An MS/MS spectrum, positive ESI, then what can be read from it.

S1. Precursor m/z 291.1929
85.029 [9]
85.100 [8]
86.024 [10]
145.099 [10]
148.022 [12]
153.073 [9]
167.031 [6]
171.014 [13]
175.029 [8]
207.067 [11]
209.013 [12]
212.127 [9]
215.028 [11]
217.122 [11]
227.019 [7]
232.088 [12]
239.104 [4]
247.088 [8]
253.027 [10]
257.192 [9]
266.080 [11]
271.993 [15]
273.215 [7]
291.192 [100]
Tentative composition C16H28NaO3+. Another ion of the same compound would help confirm this. Some main peaks are unassigned, so the spectrum may be mixed. tR 8.2 min.

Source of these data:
MS platform: maXis 4G
Run type: blank
Project: Nobel twin study blood plasma
